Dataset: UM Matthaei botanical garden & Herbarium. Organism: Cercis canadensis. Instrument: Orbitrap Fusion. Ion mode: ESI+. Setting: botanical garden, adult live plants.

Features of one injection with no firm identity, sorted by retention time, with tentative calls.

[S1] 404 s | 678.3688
strong (>30%): 481.279 301.165 255.159 [C14H23O4+] 135.117 [C10H15+]
medium (5-30%): 464.277 463.270 447.275 227.128 [C12H19O4+] 199.133 [C11H19O3+] 181.122 [C11H17O2+] 163.112 [C11H15O+] 107.086 [C8H11+] 93.070 [C7H9+] 67.055 [C5H7+]
-> Tentatively the lipid MGDG 23:4;O4 (C32H52O14, [M+NH4]+). (p = 0.52)

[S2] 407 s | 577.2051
strong (>30%): 577.204 [precursor] 177.055 [C10H9O3+]
medium (5-30%): 383.148 [C20H24NaO6+] 336.673 109.101 [C8H13+] 67.055 [C5H7+] 57.071 [C4H9+]
weak (<5%): 336.720 231.103 [C14H15O3+] 167.070 145.028 [C9H5O2+] 95.086 [C7H11+] 81.071 [C6H9+] 71.086 [C5H11+]
-> Best ion formula, uncertain: C30H34NaO10+. (p = 0.71)

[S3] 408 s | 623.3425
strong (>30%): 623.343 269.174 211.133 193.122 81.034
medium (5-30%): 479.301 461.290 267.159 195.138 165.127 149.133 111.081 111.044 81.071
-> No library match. No formula scored well. Mass differences fit C6H10O5 to 461.290. Low-mass fragments fit 149.133 C11H17+, 111.081 C7H11O+, 111.044 C6H7O2+, 81.071 C6H9+, 81.034 C5H5O+.

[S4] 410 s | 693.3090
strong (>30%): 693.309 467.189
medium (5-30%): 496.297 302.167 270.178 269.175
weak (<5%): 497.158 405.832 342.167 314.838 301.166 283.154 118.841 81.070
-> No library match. No formula scored well. Low-mass fragments fit 81.070 C6H9+.

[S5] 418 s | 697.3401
strong (>30%): 697.341 [precursor] 651.335 567.315 [C28H48NaO10+]
medium (5-30%): 595.308 579.315 [C29H48NaO10+] 525.229 484.229 483.223 469.205 [C21H34NaO10+] 453.210 385.185 [C17H30NaO8+] 373.111 [C14H22NaO10+] 301.090 [C11H18NaO8+] 185.042 [C6H10NaO5+]
-> C33H54NaO14+; most likely C33H54O14 as [M+Na]+. No structure assigned. This ion alone may not settle the call. (p = 0.89)

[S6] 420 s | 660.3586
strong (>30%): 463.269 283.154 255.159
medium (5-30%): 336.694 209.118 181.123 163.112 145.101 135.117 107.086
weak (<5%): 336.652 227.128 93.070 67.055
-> C32H54NO13+; most likely C32H50O13 as [M+NH4]+. No structure assigned.

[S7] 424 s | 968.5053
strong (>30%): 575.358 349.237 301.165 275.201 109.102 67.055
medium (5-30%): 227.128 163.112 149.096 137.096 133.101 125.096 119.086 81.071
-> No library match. No formula scored well. Low-mass fragments fit 149.096 C10H13O+, 137.096 C9H13O+, 133.101 C10H13+, 125.096 C8H13O+, 119.086 C9H11+, 109.102 C8H13+, 81.071 C6H9+.

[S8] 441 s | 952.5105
strong (>30%): 559.362 333.243 [C21H33O3+] 301.165 [C15H25O6+] 275.201 [C18H27O2+] 269.175 [C15H25O4+] 259.206 [C18H27O+] 147.117 [C11H15+] 133.101 [C10H13+] 119.086 [C9H11+] 81.070 [C6H9+]
medium (5-30%): 495.297 [C27H43O8+] 159.117 [C12H15+] 135.117 [C10H15+] 93.070 [C7H9+]
-> Best ion formula, uncertain: C45H78NO20+. A better scan would help confirm this. (p = 0.88)

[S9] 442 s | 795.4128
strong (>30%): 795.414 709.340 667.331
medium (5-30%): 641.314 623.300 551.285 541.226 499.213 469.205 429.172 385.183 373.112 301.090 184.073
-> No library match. No formula scored well.

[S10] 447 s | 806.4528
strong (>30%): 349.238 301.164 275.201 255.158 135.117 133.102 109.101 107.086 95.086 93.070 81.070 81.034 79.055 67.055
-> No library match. No formula scored well. Low-mass fragments fit 135.117 C10H15+, 133.102 C10H13+, 109.101 C8H13+, 107.086 C8H11+, 95.086 C7H11+, 93.070 C7H9+, 81.070 C6H9+, 81.034 C5H5O+, 79.055 C6H7+, 67.055 C5H7+.

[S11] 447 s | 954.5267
strong (>30%): 561.377 495.293 [C37H37N+•] 335.258 301.165 [C15H25O6+] 277.216 [C18H29O2+] 269.175 261.221 193.122 [C12H17O2+] 135.117 [C10H15+] 95.086 [C7H11+] 93.070 [C7H9+] 81.070 [C6H9+] 67.055 [C5H7+]
medium (5-30%): 147.117 [C11H15+]
-> Best ion formula, uncertain: C45H80NO20+. (p = 0.61)

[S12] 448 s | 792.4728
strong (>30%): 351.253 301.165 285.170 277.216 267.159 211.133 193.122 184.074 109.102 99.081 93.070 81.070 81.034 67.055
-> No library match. No formula scored well. Low-mass fragments fit 109.102 C8H13+, 99.081 C6H11O+, 93.070 C7H9+, 81.070 C6H9+, 81.034 C5H5O+.

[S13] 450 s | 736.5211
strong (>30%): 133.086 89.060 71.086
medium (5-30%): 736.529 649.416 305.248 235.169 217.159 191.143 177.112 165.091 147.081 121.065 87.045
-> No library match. No formula scored well. Low-mass fragments fit 147.081 C10H11O+, 133.086 C6H13O3+, 121.065 C8H9O+, 89.060 C4H9O2+, 87.045 C4H7O2+, 71.086 C5H11+. Possible markers: 133.086 (polyethylene glycol unit), 89.060 (polyethylene glycol unit).

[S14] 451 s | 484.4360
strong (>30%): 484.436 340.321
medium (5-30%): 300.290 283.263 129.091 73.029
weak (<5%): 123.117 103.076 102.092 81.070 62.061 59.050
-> Ion formula C29H58NO4+; adduct and structure open.

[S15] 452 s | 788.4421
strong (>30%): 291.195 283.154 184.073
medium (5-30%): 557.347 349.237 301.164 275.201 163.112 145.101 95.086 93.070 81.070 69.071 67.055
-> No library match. No formula scored well. Low-mass fragments fit 145.101 C11H13+, 95.086 C7H11+, 93.070 C7H9+, 81.070 C6H9+.

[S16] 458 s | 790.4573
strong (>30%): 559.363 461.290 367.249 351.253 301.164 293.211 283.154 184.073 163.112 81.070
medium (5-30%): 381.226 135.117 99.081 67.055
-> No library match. No formula scored well. Low-mass fragments fit 135.117 C10H15+, 99.081 C6H11O+, 81.070 C6H9+, 67.055 C5H7+.

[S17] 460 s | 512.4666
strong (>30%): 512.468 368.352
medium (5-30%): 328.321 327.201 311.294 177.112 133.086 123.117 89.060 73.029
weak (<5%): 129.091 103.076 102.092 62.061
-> Best ion formula, uncertain: C31H62NO4+.

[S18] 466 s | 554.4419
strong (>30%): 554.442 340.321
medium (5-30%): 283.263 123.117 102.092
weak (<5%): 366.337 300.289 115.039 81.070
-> Ion formula C32H60NO6+; adduct and structure open.

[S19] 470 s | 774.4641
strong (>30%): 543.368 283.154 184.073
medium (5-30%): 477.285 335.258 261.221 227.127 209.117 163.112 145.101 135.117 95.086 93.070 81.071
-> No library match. No formula scored well. Low-mass fragments fit 145.101 C11H13+, 95.086 C7H11+, 93.070 C7H9+, 81.071 C6H9+.

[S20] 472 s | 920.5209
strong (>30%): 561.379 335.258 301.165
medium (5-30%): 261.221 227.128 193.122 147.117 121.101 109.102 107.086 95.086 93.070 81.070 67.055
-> Best ion formula, uncertain: C45H78NO18+.

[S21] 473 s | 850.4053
strong (>30%): 169.050 [C8H9O4+] 109.029 [C6H5O2+]
medium (5-30%): 295.154 253.143 211.060 [C10H11O5+] 127.039 [C6H7O3+] 109.102 [C8H13+] 95.086 [C7H11+]
weak (<5%): 281.138 139.039 81.034
-> C39H64NO19+; most likely C39H60O19 as [M+NH4]+. No structure assigned. This ion alone may not settle the call. (p = 0.87)

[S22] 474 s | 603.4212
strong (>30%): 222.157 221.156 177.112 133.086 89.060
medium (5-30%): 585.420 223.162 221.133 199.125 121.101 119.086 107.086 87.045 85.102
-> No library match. No formula scored well. Low-mass fragments fit 133.086 C6H13O3+, 121.101 C9H13+, 119.086 C9H11+, 107.086 C8H11+, 89.060 C4H9O2+, 87.045 C4H7O2+, 85.102 C6H13+. Possible markers: 133.086 (polyethylene glycol unit), 89.060 (polyethylene glycol unit).

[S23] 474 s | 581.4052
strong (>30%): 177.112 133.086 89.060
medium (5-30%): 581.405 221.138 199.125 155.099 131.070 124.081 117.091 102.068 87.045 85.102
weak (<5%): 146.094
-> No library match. No formula scored well. Low-mass fragments fit 133.086 C6H13O3+, 131.070 C6H11O3+, 117.091 C6H13O2+, 89.060 C4H9O2+, 87.045 C4H7O2+, 85.102 C6H13+. Possible markers: 133.086 (polyethylene glycol unit), 89.060 (polyethylene glycol unit).

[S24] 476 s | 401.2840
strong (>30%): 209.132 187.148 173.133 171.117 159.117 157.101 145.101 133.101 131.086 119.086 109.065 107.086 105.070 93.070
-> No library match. Ranked ion formulas (unconfirmed): C29H37O+ (65% of fragment height). Assuming C29H37O+: fragments: 209.132 C16H17+, 187.148 C14H19+, 173.133 C13H17+, 171.117 C13H15+, 159.117 C12H15+, 157.101 C12H13+, 145.101 C11H13+, 133.101 C10H13+, 131.086 C10H11+, 119.086 C9H11+, 109.065 C7H9O+, 107.086 C8H11+, 105.070 C8H9+, 93.070 C7H9+.

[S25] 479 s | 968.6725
strong (>30%): 133.086 [C6H13O3+] 89.060 [C4H9O2+]
medium (5-30%): 968.674 [precursor] 221.138 [C10H21O5+] 177.112 [C8H17O4+] 141.164 [C10H21+] 131.070 [C6H11O3+] 117.091 [C6H13O2+] 87.045 [C4H7O2+] 85.102 [C6H13+] 73.065 [C4H9O+] 71.086 [C5H11+]
weak (<5%): 175.097 [C8H15O4+] 99.117
-> C46H98NO19+; most likely C46H94O19 as [M+NH4]+. No structure assigned. (p = 0.84).
Ranked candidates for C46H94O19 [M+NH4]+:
0.30 CCCCCCCCCCOCCOCCOCCOCCOCCOCCOCCOCCOCCOCCOCCOCCOCCOCCOCCOCCOCCOCCO
0.70 not listed

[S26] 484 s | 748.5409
strong (>30%): 133.086 [C6H13O3+] 89.060 [C4H9O2+]
medium (5-30%): 177.112 [C8H17O4+] 141.164 [C10H21+] 131.070 [C6H11O3+] 117.091 [C6H13O2+] 87.045 [C4H7O2+] 85.102 [C6H13+] 73.065 [C4H9O+] 71.086 [C5H11+] 57.071 [C4H9+]
weak (<5%): 221.139 [C10H21O5+] 130.086 99.117
-> [M+NH4]+ of C36H74O14; a weak lead is CCCCCCCCCCOCCOCCOCCOCCOCCOCCOCCOCCOCCOCCOCCOCCOCCO or something close to it. (p = 0.61).
Ranked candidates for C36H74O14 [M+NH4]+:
0.61 CCCCCCCCCCOCCOCCOCCOCCOCCOCCOCCOCCOCCOCCOCCOCCOCCO
0.39 not listed

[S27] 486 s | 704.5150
strong (>30%): 133.086 [C6H13O3+] 89.060 [C4H9O2+]
medium (5-30%): 575.503 495.266 221.138 177.112 [C8H17O4+] 141.164 [C10H21+] 117.091 [C6H13O2+] 87.045 [C4H7O2+] 85.102 [C6H13+] 71.086 [C5H11+] 57.071 [C4H9+]
weak (<5%): 551.329 73.065 [C4H9O+]
-> [M+NH4]+ of C34H70O13; a weak lead is CCCCCCCCCCOCCOCCOCCOCCOCCOCCOCCOCCOCCOCCOCCOCCO or something close to it. (p = 0.52).
Ranked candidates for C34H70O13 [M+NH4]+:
0.52 CCCCCCCCCCOCCOCCOCCOCCOCCOCCOCCOCCOCCOCCOCCOCCO
0.48 not listed

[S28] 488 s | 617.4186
strong (>30%): 233.153 181.122 [C11H17O2+] 167.107 [C10H15O2+] 163.112 [C11H15O+] 157.101 [C12H13+] 145.101 [C11H13+] 133.101 [C10H13+] 121.101 [C9H13+] 119.086 [C9H11+] 107.086 [C8H11+] 89.060
medium (5-30%): 221.154 [C14H21O2+] 159.117 [C12H15+] 93.070 [C7H9+]
-> Best ion formula, uncertain: C40H57O5+. This ion alone may not settle the call. (p = 0.75)

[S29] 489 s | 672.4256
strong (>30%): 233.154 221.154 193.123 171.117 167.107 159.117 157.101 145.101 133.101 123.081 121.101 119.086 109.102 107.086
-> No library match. No formula scored well. Low-mass fragments fit 159.117 C12H15+, 145.101 C11H13+, 133.101 C10H13+, 123.081 C8H11O+, 121.101 C9H13+, 119.086 C9H11+, 109.102 C8H13+, 107.086 C8H11+.
